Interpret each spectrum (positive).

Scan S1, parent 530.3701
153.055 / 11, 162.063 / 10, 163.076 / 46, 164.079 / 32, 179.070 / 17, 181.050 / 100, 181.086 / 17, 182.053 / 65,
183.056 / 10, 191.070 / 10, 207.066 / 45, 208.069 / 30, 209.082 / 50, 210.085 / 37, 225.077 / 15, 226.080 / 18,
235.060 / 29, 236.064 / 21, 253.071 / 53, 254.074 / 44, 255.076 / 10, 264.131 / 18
Ion formula probably C28H52NO8+. This scan alone may not settle the call. Eluted at 7.7 min.

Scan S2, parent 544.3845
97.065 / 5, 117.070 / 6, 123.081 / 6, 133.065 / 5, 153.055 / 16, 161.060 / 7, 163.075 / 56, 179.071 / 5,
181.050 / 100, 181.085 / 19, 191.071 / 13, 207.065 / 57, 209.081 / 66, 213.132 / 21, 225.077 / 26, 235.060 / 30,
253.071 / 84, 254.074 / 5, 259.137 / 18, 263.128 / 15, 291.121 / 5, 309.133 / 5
By mass alone: 153.055 C8H9O3+, 123.081 C8H11O+, 117.070 C9H9+. Eluted at 7.7 min.

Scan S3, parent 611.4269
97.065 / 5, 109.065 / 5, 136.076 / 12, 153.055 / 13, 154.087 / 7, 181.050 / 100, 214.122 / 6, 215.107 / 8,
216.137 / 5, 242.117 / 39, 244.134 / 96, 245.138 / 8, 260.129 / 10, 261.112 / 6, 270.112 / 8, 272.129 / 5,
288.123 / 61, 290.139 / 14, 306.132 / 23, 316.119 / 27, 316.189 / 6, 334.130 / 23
By mass alone: 154.087 C8H12NO2+, 153.055 C8H9O3+, 136.076 C8H10NO+, 109.065 C7H9O+. Eluted at 7.7 min.

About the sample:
Sample origin: Homo sapiens
MS platform: Q Exactive
Material: tooth crown (enamel and dentin)
Treatment: no bleaching (control)
Method: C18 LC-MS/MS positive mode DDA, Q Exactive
Project: phase 3 300 human teeth samples
